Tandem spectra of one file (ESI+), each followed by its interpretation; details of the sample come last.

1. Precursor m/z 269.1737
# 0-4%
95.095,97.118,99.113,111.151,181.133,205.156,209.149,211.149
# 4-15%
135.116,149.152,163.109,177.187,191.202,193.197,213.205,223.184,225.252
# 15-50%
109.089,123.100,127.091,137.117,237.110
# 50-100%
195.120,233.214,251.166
Composition C15H25O4+; not identified further. A better scan would help confirm this. Much of the strong signal is not assigned to this ion. Observed at 9.1 min.

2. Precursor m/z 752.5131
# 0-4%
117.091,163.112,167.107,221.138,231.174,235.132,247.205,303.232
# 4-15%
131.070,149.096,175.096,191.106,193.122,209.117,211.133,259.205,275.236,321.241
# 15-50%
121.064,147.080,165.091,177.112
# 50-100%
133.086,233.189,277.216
Fragments: 277.216 C18H29O2+, 133.086 C6H13O3+. Tentatively CC(C)(C)CC(C)(C)c1ccc(OCCOCCOCCOCCOCCOCCOCCOCCOCCOCCOCCOCCO)cc1 or a related isomer (C38H70O13, [M+NH4]+). Observed at 9.2 min.
Structure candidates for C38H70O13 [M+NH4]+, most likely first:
  CC(C)(C)CC(C)(C)c1ccc(OCCOCCOCCOCCOCCOCCOCCOCCOCCOCCOCCOCCO)cc1 (25%)
  CCCCCCCCc1ccc(OCCOCCOCCOCCOCCOCCOCCOCCOCCOCCOCCOCCO)cc1 (17%)
  something else (58%)

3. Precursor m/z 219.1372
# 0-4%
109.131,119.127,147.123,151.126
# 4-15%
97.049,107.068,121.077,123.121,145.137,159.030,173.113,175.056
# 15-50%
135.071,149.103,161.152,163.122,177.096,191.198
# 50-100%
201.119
Composition C14H19O2+; not identified further. Another ion of the same compound would help confirm this. Much of the strong signal is not assigned to this ion. Observed at 9.2 min.

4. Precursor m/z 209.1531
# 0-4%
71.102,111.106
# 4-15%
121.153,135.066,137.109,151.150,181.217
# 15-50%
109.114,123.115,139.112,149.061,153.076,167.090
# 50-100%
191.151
Best ion formula, uncertain: C13H21O2+. A better scan would help confirm this. Much of the strong signal is not assigned to this ion. Observed at 9.2 min.

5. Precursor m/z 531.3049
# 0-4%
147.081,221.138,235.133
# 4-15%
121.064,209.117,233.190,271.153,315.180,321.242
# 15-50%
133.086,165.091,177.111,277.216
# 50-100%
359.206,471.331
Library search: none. Candidate ion formulas, none certain: C27H48O8P+ (score 0.41, explains 94%). Observed at 9.3 min.

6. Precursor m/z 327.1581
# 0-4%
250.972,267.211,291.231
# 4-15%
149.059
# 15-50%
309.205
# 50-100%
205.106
Composition C20H23O4+; not identified further. A better scan would help confirm this. Much of the strong signal is not assigned to this ion. Observed at 9.3 min.

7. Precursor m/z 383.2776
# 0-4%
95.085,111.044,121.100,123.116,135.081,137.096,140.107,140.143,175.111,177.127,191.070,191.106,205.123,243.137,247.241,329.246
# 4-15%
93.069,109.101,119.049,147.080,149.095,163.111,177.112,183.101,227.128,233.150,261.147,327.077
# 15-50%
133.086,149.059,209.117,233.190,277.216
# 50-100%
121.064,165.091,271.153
Fragments: 271.153 C14H23O5+, 209.117 C12H17O3+, 165.091 C10H13O2+, 121.064 C8H9O+. [M+H]+ of C22H38O5, probably Triton X-45(n=4), CC(C)(C)CC(C)(C)c1ccc(OCCOCCOCCOCCO)cc1. Class: Benzene and substituted derivatives. Observed at 9.4 min.
Structure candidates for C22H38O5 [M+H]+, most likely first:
  Triton X-45(n=4), CC(C)(C)CC(C)(C)c1ccc(OCCOCCOCCOCCO)cc1 (75%)
  something else (25%)

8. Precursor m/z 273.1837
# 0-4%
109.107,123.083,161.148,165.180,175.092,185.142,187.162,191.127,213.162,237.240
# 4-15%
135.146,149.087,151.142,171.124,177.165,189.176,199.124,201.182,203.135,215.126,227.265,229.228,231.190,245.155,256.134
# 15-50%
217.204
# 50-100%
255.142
Best ion formula, uncertain: C18H25O2+. A better scan would help confirm this. Much of the strong signal is not assigned to this ion. Observed at 9.4 min.

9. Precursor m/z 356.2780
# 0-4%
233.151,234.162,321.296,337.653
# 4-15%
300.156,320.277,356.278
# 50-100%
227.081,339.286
Composition C20H38NO4+; not identified further. A better scan would help confirm this. Much of the strong signal is not assigned to this ion. Observed at 9.6 min.

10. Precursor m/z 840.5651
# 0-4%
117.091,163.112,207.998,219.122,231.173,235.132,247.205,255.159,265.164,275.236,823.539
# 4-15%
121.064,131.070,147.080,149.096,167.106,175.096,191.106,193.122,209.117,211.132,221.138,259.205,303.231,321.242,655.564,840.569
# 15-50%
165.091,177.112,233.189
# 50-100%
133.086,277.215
Main product ions: 277.215 C18H29O2+, 233.189 C16H25O+, 177.112 C8H17O4+, 133.086 C6H13O3+. Ion C42H82NO15+, likely [M+NH4]+ of C42H78O15; structure open. Observed at 9.6 min.
Structure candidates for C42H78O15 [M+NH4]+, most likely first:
  Triton X-100.14, CC(C)(C)CC(C)(C)c1ccc(OCCOCCOCCOCCOCCOCCOCCOCCOCCOCCOCCOCCOCCOCCO)cc1 (45%)
  CCCCCCCCc1ccc(OCCOCCOCCOCCOCCOCCOCCOCCOCCOCCOCCOCCOCCOCCO)cc1 (15%)
  something else (40%)

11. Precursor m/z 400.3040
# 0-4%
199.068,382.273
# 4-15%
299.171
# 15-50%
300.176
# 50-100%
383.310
Composition C22H42NO5+; not identified further. A better scan would help confirm this. Much of the strong signal is not assigned to this ion. Observed at 9.7 min.

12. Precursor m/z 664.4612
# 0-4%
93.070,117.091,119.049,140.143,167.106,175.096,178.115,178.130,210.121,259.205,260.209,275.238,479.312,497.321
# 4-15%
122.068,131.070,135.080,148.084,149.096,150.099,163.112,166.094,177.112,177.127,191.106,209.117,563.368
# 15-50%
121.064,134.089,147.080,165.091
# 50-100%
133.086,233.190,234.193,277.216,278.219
Peaks explained: 277.216 C18H29O2+, 233.190 C16H25O+, 165.091 C10H13O2+, 147.080 C10H11O+, 133.086 C6H13O3+, 121.064 C8H9O+. Tentatively Oxtoxynol-10, CC(C)(C)CC(C)(C)c1ccc(OCCOCCOCCOCCOCCOCCOCCOCCOCCOCCO)cc1 or a related isomer (C34H62O11, [M+NH4]+). Class: Benzene and substituted derivatives. Observed at 9.7 min.
Structure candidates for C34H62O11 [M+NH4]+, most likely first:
  Oxtoxynol-10, CC(C)(C)CC(C)(C)c1ccc(OCCOCCOCCOCCOCCOCCOCCOCCOCCOCCO)cc1 (36%)
  CCCCCCCCc1ccc(OCCOCCOCCOCCOCCOCCOCCOCCOCCOCCO)cc1 (8%)
  CCCCCC(C)(C)c1ccc(OCCOCCOCCOCCOCCOCCOCCOCCOCCOCCO)cc1 (5%)
  something else (51%)

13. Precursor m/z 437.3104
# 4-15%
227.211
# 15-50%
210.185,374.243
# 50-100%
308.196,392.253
Peaks explained: 392.253 C21H34N3O4+, 374.243 C21H32N3O3+, 308.196 C16H26N3O3+, 227.211 C13H27N2O+, 210.185 C13H24NO+. Best ion formula, uncertain: C23H41N4O4+. Observed at 9.7 min.

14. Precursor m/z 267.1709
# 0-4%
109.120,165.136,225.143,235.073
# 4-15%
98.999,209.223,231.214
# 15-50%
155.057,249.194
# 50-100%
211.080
Composition C12H28O4P+; not identified further. A better scan would help confirm this. Much of the strong signal is not assigned to this ion. Observed at 9.8 min.

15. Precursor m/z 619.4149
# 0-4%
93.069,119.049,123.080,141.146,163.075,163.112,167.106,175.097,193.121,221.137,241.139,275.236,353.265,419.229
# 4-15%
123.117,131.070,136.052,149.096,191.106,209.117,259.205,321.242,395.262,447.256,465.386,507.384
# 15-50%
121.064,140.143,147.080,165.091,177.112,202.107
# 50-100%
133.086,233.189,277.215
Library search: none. Candidate ion formulas, none certain: C31H59N2O10+ (score 0.17, explains 97%). By mass alone: 149.096 C10H13O+, 140.143 C9H18N+. Observed at 9.8 min.

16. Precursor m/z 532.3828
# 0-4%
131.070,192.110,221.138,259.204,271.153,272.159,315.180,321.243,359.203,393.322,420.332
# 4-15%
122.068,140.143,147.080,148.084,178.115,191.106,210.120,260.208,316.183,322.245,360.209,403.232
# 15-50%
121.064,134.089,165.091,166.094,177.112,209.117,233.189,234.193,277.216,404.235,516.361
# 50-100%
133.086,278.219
Peaks explained: 277.216 C18H29O2+, 233.189 C16H25O+, 165.091 C10H13O2+, 121.064 C8H9O+. Tentatively CC(C)(C)CC(C)(C)c1ccc(OCCOCCOCCOCCOCCOCCOCCO)cc1 or a related isomer (C28H50O8, [M+NH4]+). Class: Benzene and substituted derivatives. Observed at 9.9 min.
Structure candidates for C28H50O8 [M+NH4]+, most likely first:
  CC(C)(C)CC(C)(C)c1ccc(OCCOCCOCCOCCOCCOCCOCCO)cc1 (42%)
  CCCCCC(C)(C)c1ccc(OCCOCCOCCOCCOCCOCCOCCO)cc1 (3%)
  something else (55%)

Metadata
Sample origin: Homo sapiens
Acquired on: LTQ Orbitrap Velos
Study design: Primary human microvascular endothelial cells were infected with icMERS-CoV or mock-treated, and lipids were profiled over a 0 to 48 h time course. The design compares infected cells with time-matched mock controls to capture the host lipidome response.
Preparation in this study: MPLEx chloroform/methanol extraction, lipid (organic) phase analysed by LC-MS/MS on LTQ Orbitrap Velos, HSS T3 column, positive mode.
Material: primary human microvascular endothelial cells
Treatment: mock infection
Time: 0 h
Extract: MPLEx chloroform phase (lipids)
Method: lipidomics, positive mode, HSS T3 column, LTQ Orbitrap Velos
Project: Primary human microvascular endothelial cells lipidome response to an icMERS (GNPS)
Keywords: omics, lipidomics, MERS-CoV
